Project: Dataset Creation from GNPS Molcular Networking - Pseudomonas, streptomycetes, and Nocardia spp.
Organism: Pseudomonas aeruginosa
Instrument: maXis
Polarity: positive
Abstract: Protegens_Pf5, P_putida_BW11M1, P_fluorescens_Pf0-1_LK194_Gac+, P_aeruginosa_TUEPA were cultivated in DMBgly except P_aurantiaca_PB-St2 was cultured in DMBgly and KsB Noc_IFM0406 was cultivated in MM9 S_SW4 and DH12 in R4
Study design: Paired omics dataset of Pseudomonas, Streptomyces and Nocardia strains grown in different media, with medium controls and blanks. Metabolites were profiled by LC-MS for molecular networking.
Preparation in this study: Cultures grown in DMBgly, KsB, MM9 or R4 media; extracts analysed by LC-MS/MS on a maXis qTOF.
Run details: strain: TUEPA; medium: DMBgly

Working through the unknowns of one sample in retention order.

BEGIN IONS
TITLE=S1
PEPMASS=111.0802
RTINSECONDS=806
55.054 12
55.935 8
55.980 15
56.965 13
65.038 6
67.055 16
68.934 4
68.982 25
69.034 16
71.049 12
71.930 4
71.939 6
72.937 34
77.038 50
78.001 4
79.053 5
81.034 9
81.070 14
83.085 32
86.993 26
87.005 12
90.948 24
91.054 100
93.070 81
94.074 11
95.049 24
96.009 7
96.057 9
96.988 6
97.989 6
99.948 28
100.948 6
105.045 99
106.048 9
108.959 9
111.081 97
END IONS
Ion C7H11O+, likely [M+H]+ of C7H10O; structure open.

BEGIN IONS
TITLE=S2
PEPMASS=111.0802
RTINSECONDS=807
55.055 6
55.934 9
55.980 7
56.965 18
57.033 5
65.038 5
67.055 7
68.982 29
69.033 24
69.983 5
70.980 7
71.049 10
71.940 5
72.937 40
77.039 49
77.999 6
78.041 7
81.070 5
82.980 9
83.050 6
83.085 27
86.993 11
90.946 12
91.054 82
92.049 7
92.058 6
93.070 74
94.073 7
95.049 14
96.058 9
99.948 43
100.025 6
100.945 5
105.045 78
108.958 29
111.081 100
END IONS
Ion C7H11O+, likely [M+H]+ of C7H10O; structure open.

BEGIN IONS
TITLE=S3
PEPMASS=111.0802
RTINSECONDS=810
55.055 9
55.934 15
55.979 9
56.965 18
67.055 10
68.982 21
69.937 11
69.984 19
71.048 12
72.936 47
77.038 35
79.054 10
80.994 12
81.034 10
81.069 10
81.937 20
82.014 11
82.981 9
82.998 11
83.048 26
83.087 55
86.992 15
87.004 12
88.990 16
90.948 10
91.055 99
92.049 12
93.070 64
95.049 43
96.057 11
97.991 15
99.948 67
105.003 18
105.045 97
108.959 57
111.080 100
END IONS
Ion C7H11O+, likely [M+H]+ of C7H10O; structure open. Much of the strong signal is not assigned to this ion.

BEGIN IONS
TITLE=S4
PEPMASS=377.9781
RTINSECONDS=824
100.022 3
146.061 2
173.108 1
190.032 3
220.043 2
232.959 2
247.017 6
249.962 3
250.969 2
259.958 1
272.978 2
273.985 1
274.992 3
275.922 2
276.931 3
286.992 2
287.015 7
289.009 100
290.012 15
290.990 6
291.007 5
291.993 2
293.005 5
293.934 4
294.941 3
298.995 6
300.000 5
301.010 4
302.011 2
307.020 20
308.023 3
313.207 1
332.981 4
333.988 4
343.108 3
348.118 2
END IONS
Reads as iron adduct ion (FeC12H15O8Cl+).

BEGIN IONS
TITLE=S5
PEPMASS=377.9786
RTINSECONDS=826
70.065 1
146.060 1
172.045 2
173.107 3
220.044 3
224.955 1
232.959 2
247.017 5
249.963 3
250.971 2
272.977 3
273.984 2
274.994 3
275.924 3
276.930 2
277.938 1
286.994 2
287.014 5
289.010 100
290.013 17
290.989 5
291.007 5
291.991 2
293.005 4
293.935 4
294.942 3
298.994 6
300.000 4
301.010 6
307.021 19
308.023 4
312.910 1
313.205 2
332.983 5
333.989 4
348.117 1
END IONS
Reads as iron adduct ion (FeC12H15O8Cl+).

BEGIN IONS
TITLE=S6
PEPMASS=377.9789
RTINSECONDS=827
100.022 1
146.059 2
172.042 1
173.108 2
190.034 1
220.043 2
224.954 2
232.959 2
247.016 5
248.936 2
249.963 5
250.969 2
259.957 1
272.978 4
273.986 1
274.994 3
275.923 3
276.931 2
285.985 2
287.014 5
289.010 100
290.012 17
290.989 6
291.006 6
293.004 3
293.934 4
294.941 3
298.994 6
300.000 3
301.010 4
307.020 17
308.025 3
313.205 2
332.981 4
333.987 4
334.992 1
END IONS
Reads as iron adduct ion (FeC12H15O8Cl+).

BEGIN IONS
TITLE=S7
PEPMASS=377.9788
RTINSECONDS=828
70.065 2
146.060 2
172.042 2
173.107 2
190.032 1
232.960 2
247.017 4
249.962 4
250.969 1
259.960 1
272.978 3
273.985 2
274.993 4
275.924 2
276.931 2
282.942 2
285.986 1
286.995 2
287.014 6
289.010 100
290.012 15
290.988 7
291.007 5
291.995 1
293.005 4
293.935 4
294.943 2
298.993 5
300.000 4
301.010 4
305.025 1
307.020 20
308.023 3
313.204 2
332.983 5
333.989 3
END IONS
Reads as iron adduct ion (FeC12H15O8Cl+).

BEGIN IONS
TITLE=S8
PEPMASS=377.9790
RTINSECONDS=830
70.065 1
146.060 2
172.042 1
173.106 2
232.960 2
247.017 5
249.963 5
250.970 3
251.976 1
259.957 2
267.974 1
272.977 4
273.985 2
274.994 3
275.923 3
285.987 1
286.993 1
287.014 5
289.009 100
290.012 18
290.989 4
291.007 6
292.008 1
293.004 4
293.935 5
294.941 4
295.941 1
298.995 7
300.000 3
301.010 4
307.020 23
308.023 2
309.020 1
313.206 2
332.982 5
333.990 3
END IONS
Reads as iron adduct ion (FeC12H15O8Cl+).

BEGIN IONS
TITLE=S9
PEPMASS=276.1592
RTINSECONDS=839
58.960 2
84.961 1
99.987 8
100.022 6
117.999 1
120.044 1
132.046 1
146.061 2
159.068 3
160.073 1
162.055 2
174.054 2
176.071 3
178.032 2
184.076 2
185.083 2
188.071 3
188.969 1
198.092 7 C13H12NO+ (loss of C3H10O2)
202.087 2
212.107 1
213.923 1
214.084 1
219.059 3
226.124 1
240.138 2
258.150 100 C16H20NO2+ (loss of H2O)
259.153 16
260.156 2
276.159 23 precursor
END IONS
Ion C16H22NO3+, likely [M+H]+ of C16H21NO3; structure open. Class: Quinolines and derivatives.

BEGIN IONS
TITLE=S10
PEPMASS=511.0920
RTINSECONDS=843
94.064 1
128.052 1
134.026 1
144.048 2
146.027 3
172.043 20 C7H10NO2S+
173.047 2
206.030 9 C7H12NO2S2+
207.033 1
241.042 1
241.180 1
276.934 1
287.013 1
289.009 7
290.991 1
298.994 2
306.070 100 C17H12N3OS+
307.073 17
308.068 5
321.069 2
323.031 1
323.050 2
332.084 4
333.090 2
333.989 5
334.988 1
340.056 1
360.081 6 C20H14N3O2S+ (loss of C4H9NOS2)
363.027 2
372.081 2
376.060 2
377.060 1
378.091 4
465.108 2
474.090 1
492.102 2
END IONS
Ion formula probably C24H23N4O3S3+. This scan alone may not settle the call.

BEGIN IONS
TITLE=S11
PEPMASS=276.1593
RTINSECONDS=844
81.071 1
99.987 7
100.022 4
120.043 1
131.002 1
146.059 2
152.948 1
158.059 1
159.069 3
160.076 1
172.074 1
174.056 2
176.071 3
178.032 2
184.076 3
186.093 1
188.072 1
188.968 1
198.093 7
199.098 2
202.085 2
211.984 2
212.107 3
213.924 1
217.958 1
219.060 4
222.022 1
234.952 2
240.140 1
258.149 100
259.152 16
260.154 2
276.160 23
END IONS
Losses from the precursor: H2O to 258.149. Candidate ion formulas, none certain: C16H22NO3+, score 0.87. The first would be C16H21NO3 as [M+H]+.

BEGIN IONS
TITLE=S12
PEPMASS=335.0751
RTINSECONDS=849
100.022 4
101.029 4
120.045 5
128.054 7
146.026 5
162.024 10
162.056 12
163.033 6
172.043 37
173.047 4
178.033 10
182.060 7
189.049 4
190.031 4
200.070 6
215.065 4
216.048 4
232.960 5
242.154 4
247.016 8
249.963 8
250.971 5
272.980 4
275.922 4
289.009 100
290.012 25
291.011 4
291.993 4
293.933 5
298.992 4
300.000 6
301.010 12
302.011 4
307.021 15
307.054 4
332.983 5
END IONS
Candidate ion formulas, none certain: C16H14F2N2O2P+, score 0.19.

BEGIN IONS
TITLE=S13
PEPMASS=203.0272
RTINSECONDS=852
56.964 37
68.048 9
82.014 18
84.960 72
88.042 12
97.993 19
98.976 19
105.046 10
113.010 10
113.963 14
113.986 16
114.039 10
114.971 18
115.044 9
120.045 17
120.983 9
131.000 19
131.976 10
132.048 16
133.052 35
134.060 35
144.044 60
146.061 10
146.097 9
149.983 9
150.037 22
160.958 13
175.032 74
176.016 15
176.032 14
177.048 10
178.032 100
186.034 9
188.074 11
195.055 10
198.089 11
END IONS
The ion is C10H7N2OS+. This ion alone may not settle the call. Much of the strong signal is not assigned to this ion.

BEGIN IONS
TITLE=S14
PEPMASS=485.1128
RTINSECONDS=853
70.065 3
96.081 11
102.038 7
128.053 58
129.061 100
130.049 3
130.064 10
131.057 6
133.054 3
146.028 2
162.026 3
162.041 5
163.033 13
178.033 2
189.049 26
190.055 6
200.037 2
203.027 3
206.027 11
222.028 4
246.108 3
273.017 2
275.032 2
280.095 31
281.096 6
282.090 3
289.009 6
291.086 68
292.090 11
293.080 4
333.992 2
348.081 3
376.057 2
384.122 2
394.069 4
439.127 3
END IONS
By mass alone: 162.041 C6H4N5O+, 96.081 C6H10N+.

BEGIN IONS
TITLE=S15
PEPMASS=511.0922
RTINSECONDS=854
82.065 13 C5H8N+
99.027 5 C5H7S+
100.022 14 C4H6NS+
128.053 100 C6H10NS+
129.056 7
136.022 5 C7H6NS+
146.027 32 C5H8NO2S+
172.043 48 C7H10NO2S+
177.048 7 C9H9N2S+
178.032 6 C9H8NOS+
182.060 5
189.048 10 C10H9N2S+
200.071 9 C12H10NO2+
206.031 12 C7H12NO2S2+
225.048 8
236.021 11
289.009 12 C13H9N2O2S2+
305.085 5 C17H13N4S+
306.070 37 C17H12N3OS+
307.019 5
307.074 5
308.085 7 C17H14N3OS+
323.031 8
333.988 8
334.069 10
335.077 5 C17H19O3S2+ (loss of C7H4N4S)
364.060 11 C16H18N3OS3+ (loss of C8H5NO2)
366.073 29 C19H16N3OS2+ (loss of C5H7NO2S)
367.002 5 C18H11N2OS3+ (loss of C6H12N2O2)
376.058 67 C20H14N3OS2+ (loss of C4H9NO2S)
377.060 16
378.071 15 C23H12N3OS+ (loss of CH11NO2S2)
379.021 11 C19H11N2O3S2+ (loss of C5H12N2S)
410.047 5
413.008 7 C19H13N2O3S3+ (loss of C5H10N2)
511.092 12 precursor
END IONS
Ion C24H23N4O3S3+, likely [M+H]+ of C24H22N4O3S3; structure open.

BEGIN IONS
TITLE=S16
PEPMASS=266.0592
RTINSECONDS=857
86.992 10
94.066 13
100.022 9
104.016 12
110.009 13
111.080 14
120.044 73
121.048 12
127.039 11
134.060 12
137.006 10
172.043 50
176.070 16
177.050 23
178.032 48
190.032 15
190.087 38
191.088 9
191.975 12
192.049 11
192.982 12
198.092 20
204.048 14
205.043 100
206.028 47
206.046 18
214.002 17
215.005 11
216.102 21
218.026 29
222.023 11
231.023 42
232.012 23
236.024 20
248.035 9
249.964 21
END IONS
Losses from the precursor: H2O + NH3 to 231.023. Candidate ion formulas, none certain: C11H12N3O3S+, score 0.75. The first would be C11H11N3O3S as [M+H]+. If C11H12N3O3S+: assigned ions: 231.023 C11H7N2O2S+, 222.023 C10H8NO3S+, 206.028 C10H8NO2S+, 205.043 C10H9N2OS+, 192.049 C10H10NOS+, 190.087 C11H12NO2+, 178.032 C9H8NOS+, 176.070 C10H10NO2+, 172.043 C7H10NO2S+, 137.006 C7H5OS+, 134.060 C8H8NO+, 127.039 C6H7O3+, 120.044 C7H6NO+, 104.016 C3H6NOS+, 100.022 C4H6NS+, 94.066 C6H8N+.
